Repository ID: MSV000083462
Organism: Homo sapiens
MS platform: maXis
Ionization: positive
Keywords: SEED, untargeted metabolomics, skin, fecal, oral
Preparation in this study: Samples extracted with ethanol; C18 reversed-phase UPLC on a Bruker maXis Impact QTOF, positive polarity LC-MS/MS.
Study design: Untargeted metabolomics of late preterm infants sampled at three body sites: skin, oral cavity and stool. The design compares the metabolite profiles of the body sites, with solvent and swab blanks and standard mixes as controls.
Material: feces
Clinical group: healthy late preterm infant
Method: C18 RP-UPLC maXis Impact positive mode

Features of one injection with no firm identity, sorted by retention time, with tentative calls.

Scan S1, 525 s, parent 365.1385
{"mzs": [91.0544,95.0853,105.0711,107.0856,109.1016,119.0846,131.0876,133.1025,135.1191,145.1026,147.1185,149.0257,157.1031,159.1186,161.1341,173.1339,247.2436,365.1387], "intensities": [15,16,18,19,19,8,15,24,9,56,31,9,10,48,8,16,9,100], "label": ["C7H7+","C7H11+","C8H9+","C8H11+","C8H13+","C9H11+","","C10H13+","","C11H13+","C11H15+","","","C12H15+","","","","C22H21O5+ precursor"]}
-> Best ion formula, uncertain: C22H21O5+.

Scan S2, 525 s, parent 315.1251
{"mzs": [105.0342,106.0367,149.0615,150.0636], "intensities": [35,4,100,11], "label": ["C7H5O+","","C9H9O2+",""]}
-> [M+H]+ of C18H18O5; probably Diethylene glycol dibenzoate, O=C(OCCOCCOC(=O)c1ccccc1)c1ccccc1 or a near isomer.
Candidates for C18H18O5 [M+H]+, with the chance of each: Diethylene glycol dibenzoate, O=C(OCCOCCOC(=O)c1ccccc1)c1ccccc1 0.45; other 0.55

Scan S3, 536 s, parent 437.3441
{"mzs": [95.0855,107.0863,109.1007,121.1022,123.1179,135.1171,147.1183,149.0970,149.1337,175.1517,177.1646,189.1654,191.1795,235.1704,287.2391,419.3326,423.3627,437.3440], "intensities": [5,5,6,5,5,5,5,7,5,4,4,5,5,10,18,6,7,100], "label": ["C7H11+","C8H11+","C8H13+","C9H13+","C9H15+","C10H15+","C11H15+","C10H13O+","C11H17+","","C13H21+","C14H21+","C14H23+","C15H23O2+","C20H31O+","C30H43O+ (loss of H2O)","","C30H45O2+ precursor"]}
-> Best ion formula, uncertain: C30H45O2+.

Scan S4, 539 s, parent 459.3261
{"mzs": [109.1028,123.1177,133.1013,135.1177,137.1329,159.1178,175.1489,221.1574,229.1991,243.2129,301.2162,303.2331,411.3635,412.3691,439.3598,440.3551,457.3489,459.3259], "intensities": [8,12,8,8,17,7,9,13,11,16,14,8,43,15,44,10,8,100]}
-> Best ion formula, uncertain: C30H44NaO2+. This ion alone may not settle the call.

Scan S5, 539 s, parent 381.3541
{"mzs": [81.0691,95.0858,97.1027,105.0707,109.1009,119.0859,131.0864,133.1026,135.1161,145.1020,147.1184,157.1035,159.1180,161.1354,173.1349,199.1488,213.1655,381.3523], "intensities": [23,42,18,29,28,22,33,57,17,100,54,21,85,20,21,20,24,65], "label": ["C6H9+","C7H11+","C7H13+","C8H9+","C8H13+","C9H11+","C10H11+","C10H13+","C10H15+","C11H13+","C11H15+","","C12H15+","","","C15H19+","C16H21+","C28H45+ precursor"]}
-> Ion C28H45+, likely [M+H-2H2O]+ of C28H48O2; structure open.

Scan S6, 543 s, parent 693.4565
{"mzs": [117.0908,125.0942,184.0769,189.1114,209.0788,211.0950,227.1308,435.1996,437.2183,438.2245,483.3651,503.3309,505.3521,506.3561,551.5087,552.5071,691.4445,693.4576], "intensities": [1,1,1,1,2,5,2,1,7,3,2,1,12,3,1,1,10,100], "label": ["C6H13O2+","","","C9H17O4+","","","","C21H32NaO8+","C21H34NaO8+","","","C28H48NaO6+","","","","","","C37H66NaO10+ precursor"]}
-> Best ion formula, uncertain: C37H66NaO10+.

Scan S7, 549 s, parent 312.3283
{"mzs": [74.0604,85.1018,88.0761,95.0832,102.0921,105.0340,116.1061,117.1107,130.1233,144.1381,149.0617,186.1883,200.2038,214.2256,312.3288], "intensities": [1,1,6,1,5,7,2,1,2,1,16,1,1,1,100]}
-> Ion C20H42NO+, likely [M+H]+ of C20H41NO; structure open.

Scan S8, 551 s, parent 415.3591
{"mzs": [81.0697,95.0863,97.1018,107.0861,109.1002,119.0853,123.1185,133.1020,135.1195,145.1017,147.1185,157.1036,159.1181,173.1327,175.1129,379.3365,397.3476,415.3602], "intensities": [7,15,6,6,11,6,5,6,7,6,7,9,11,8,16,8,21,100], "label": ["C6H9+","C7H11+","C7H13+","C8H11+","C8H13+","C9H11+","C9H15+","C10H13+","","C11H13+","C11H15+","","C12H15+","C13H17+","C12H15O+","C28H43+ (loss of 2 H2O)","C28H45O+ (loss of H2O)","C28H47O2+ precursor"]}
-> Ion C28H47O2+, likely [M+H]+ of C28H46O2; structure open. This scan alone may not settle the call.
Candidates for C28H46O2 [M+H]+, with the chance of each: CC(C)C(C)CCC(C)C1CCC2C3C(C=O)=C4CC(O)CCC4(C)C3CCC12C 0.19; C=C1C(=CC=C2CCCC3(C)C2CCC3C(C)CCC(C)C(C)C)CC(O)CC1O 0.18; CCC(CCCC1CCC2C3C(=O)C=C4CC(O)CCC4(C)C3CCC12C)C(C)C 0.05; CC(CCCC(C)(C)C)C1CCC2C3C(=O)C=C4CC(O)CCC4(C)C3CCC12C 0.04; 7-Ketocampesterol, CC(C)C(C)CCC(C)C1CCC2C3C(=O)C=C4CC(O)CCC4(C)C3CCC12C 0.03; other 0.51

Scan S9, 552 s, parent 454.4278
{"mzs": [85.1017,93.0719,121.1011,138.1287,139.1325,149.0636,166.1249,167.1272,184.1348,185.1409,268.3038,270.3182,271.3233,408.4230,409.4278,436.4148,437.4220,454.4218], "intensities": [9,7,16,51,6,7,40,7,66,8,14,100,19,34,9,34,8,5], "label": ["C6H13+","","C9H13+","C9H16N+","","","","","C10H18NO2+","","","C18H40N+","","C27H54NO+ (loss of CH2O2)","","C28H54NO2+ (loss of H2O)","","C28H56NO3+ precursor"]}
-> Tentatively 10-(octadecylamino)-10-oxodecanoic acid, CCCCCCCCCCCCCCCCCCNC(=O)CCCCCCCCC(=O)O or a related isomer (C28H55NO3, [M+H]+).
Candidates for C28H55NO3 [M+H]+, with the chance of each: 10-(octadecylamino)-10-oxodecanoic acid, CCCCCCCCCCCCCCCCCCNC(=O)CCCCCCCCC(=O)O 0.69; other 0.31

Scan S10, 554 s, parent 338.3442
{"mzs": [81.0695,83.0855,93.0694,95.0855,97.0646,97.1009,100.0758,107.0852,109.1007,111.0801,111.1179,114.0920,121.1011,125.0962,135.1177,149.1343,303.3068,338.3441], "intensities": [41,77,48,52,53,100,54,54,38,31,35,54,62,43,90,62,40,77], "label": ["C6H9+","C6H11+","C7H9+","C7H11+","C6H9O+","C7H13+","C5H10NO+","C8H11+","C8H13+","C7H11O+","C8H15+","C6H12NO+","C9H13+","C8H13O+","C10H15+","","C22H39+ (loss of H2O + NH3)","C22H44NO+ precursor"]}
-> A weak lead: FA 22:1 amide, C22H43NO, [M+H]+.

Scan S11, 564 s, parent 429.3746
{"mzs": [81.0703,95.0859,109.1014,121.1026,123.1167,133.1017,135.1171,145.1015,147.1187,157.1028,159.1184,163.1129,175.1129,229.1600,393.3540,411.3650,412.3693,429.3750], "intensities": [5,9,6,4,4,4,5,7,4,7,6,4,15,4,11,23,6,100], "label": ["C6H9+","C7H11+","C8H13+","C9H13+","C9H15+","C10H13+","C10H15+","C11H13+","C11H15+","C12H13+","C12H15+","C11H15O+","C12H15O+","C16H21O+","C29H45+ (loss of 2 H2O)","C29H47O+ (loss of H2O)","","C29H49O2+ precursor"]}
-> Tentatively CCC(CCC(C)C1CCC2C3C(=O)C=C4CC(O)CCC4(C)C3CCC12C)C(C)C or a related isomer (C29H48O2, [M+H]+).
Candidates for C29H48O2 [M+H]+, with the chance of each: CCC(CCC(C)C1CCC2C3C(=O)C=C4CC(O)CCC4(C)C3CCC12C)C(C)C 0.35; CCC(CCC(C)C1CCC2C3C(C=O)=C4CC(O)CCC4(C)C3CCC12C)C(C)C 0.07; Stigmastane-3,6-dione, CCC(CCC(C)C1CCC2C3CC(=O)C4CC(=O)CCC4(C)C3CCC12C)C(C)C 0.05; other 0.53

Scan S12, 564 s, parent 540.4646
{"mzs": [83.0860,94.0657,120.0808,126.0910,138.0921,140.0728,156.1035,158.0815,174.1143,261.1469,264.2695,283.2869,522.4023,522.4530,523.4568,537.4072,538.4183,540.4654], "intensities": [6,11,11,14,61,11,60,16,35,10,10,6,8,40,19,7,7,100], "label": ["C6H11+","C6H8N+","C8H10N+","C7H12NO+","C8H12NO+","","C8H14NO2+","C7H12NO3+","C8H16NO3+","C16H21O3+","C18H34N+","","","C32H60NO4+ (loss of H2O)","","","","C32H62NO5+ precursor"]}
-> Probably Cer 32:2;O4, C32H61NO5, as [M+H]+. This scan alone may not settle the call.

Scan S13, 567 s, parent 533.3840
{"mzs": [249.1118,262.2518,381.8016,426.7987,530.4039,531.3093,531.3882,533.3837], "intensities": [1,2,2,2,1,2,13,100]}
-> Best ion formula, uncertain: C30H54NaO6+. This ion alone may not settle the call.

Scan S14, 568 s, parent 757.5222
{"mzs": [117.0917,157.1064,175.1335,184.0754,185.0774,186.1248,331.2094,389.2566,447.2944,457.3145,505.3349,563.3787,621.4224,679.4606,737.5120,754.5500,755.5669,757.5233], "intensities": [7,2,5,65,3,2,2,5,7,3,5,4,3,3,2,3,8,100], "label": ["C6H13O2+","","C9H19O3+","","","","","","","","","","","","","","","C42H75N2NaO6P+ precursor"]}
-> Best ion formula, uncertain: C42H75N2NaO6P+. This ion alone may not settle the call.

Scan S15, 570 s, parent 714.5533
{"mzs": [227.1289,245.2276,250.2533,262.2548,263.2582,272.2628,280.2652,413.2884,504.4828,505.3393,516.4821,517.4821,518.4940,519.4968,534.4882,535.4926,696.5459,711.5463], "intensities": [3,5,12,100,22,7,16,3,5,3,22,10,5,3,14,7,6,4], "label": ["","C18H29+","C17H32N+","C18H32N+","","","C18H34NO+","","C33H62NO2+","","C34H62NO2+","","C34H64NO2+","","C34H64NO3+","","C40H74NO8+ (loss of H2O)",""]}
-> A weak lead: HexCer 34:2;O3, C40H75NO9, [M+H]+.

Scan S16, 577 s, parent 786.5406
{"mzs": [117.0909,175.1340,184.0753,260.2389,261.2269,337.1072,389.2542,447.2953,471.3059,505.3389,563.3795,570.5281,588.5350,621.4193,679.4668,783.5977,784.5921,786.5433], "intensities": [5,5,70,5,3,5,4,6,4,5,5,5,6,6,6,5,6,100], "label": ["C6H13O2+","C9H19O3+","","C18H30N+","","","","","","","","","","","","","","C44H78NNaO7P+ precursor"]}
-> Best ion formula, uncertain: C44H78NNaO7P+. This ion alone may not settle the call.

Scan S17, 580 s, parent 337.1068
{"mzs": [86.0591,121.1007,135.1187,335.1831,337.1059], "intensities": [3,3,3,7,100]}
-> Best ion formula, uncertain: C18H18NaO5+. This scan alone may not settle the call.

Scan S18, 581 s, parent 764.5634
{"mzs": [87.0451,99.0813,101.0598,108.0863,115.0764,117.0919,137.1077,157.1218,175.1341,184.0756,185.0775,233.1792,337.1063,581.5425,761.5342,761.5753,762.5222,762.6010], "intensities": [21,10,6,28,19,46,8,14,23,100,19,15,10,15,14,12,8,6], "label": ["C4H7O2+","C6H11O+","C5H9O2+","","C6H11O2+","C6H13O2+","","C9H17O2+","C9H19O3+","C12H10NO+","","","","","","","",""]}
-> A weak lead: PC O-36:6, C44H78NO7P, [M+H]+. This scan alone may not settle the call.

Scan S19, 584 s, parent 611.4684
{"mzs": [109.1016,135.1193,171.1381,217.1581,280.2678,309.2784,310.2811,328.3285,411.3687,423.3627,424.3691,425.3712,594.5798,595.5855,608.4700,608.5419,609.3391,609.4688], "intensities": [5,6,5,4,4,29,6,4,9,100,24,4,9,5,6,6,31,11], "label": ["C8H13+","","C10H19O2+","C15H21O+","","C20H37O2+","","","","C30H47O+","","","","","","","",""]}
-> Ion C39H63O5+, likely [M+H]+ of C39H62O5; structure open. This scan alone may not settle the call.

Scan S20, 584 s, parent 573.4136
{"mzs": [261.1107,283.2625,315.1632,317.1740,318.1780,319.1900,320.1942,337.1060,365.1393,397.3437,570.4498,571.4366,573.4119], "intensities": [4,6,3,100,18,24,5,11,3,4,4,3,30], "label": ["","C18H35O2+","","C17H26NaO4+","","","","","","","","","C33H58NaO6+ precursor"]}
-> Ion C33H58NaO6+, likely [M+Na]+ of C33H58O6; structure open.

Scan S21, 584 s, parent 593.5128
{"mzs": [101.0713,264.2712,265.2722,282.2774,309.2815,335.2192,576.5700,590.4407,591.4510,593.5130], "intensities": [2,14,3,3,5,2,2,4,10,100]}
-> Ion formula C37H69O5+; adduct and structure open. This scan alone may not settle the call.

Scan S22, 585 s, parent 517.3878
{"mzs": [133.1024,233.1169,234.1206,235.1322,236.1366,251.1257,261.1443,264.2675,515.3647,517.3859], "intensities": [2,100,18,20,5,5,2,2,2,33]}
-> Ion C30H54NaO5+, likely [M+Na]+ of C30H54O5; structure open. This scan alone may not settle the call.

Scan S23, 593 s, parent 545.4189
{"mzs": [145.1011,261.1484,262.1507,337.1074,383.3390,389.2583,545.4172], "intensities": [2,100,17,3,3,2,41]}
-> Ion C32H58NaO5+, likely [M+Na]+ of C32H58O5; structure open.
Candidates for C32H58O5 [M+Na]+, with the chance of each: CCCCCCCCCCCCCCCCCC(=O)OC1CCC(C)C23OC(C)C(CC(O)C12C)C3O (in silico) 0.04; CCCCCCCCCCCCCCCCCC(=O)OC1CCC(O)C2CC(=O)OC(C)CCCCC12 (in silico) 0.03; CCCCCCCCCCCCCCCCCOC1OC2OC3(C)CCC4C(C)CCC(C1C)C24OO3 (in silico) 0.03; other 0.90

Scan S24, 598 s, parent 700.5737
{"mzs": [184.0744,252.2707,264.2703,265.2733,282.2823,283.2833,417.2260,490.4979,502.4996,520.5108,521.5137,680.6603,682.5665,683.5651,697.5622,698.5625], "intensities": [4,12,100,20,16,2,2,3,6,16,4,2,9,3,14,8], "label": ["","C17H34N+","C18H34N+","","C18H36NO+","","","","C34H64NO+","C34H66NO2+","","","C40H76NO7+ (loss of H2O)","","",""]}
-> A weak lead: HexCer 34:1;O2, C40H77NO8, [M+H]+.

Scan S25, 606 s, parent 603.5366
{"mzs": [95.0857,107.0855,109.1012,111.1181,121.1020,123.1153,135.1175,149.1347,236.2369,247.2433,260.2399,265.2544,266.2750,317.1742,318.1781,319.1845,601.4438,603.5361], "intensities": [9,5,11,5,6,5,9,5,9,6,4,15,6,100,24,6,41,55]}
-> Best ion formula, uncertain: C39H71O4+. This scan alone may not settle the call.
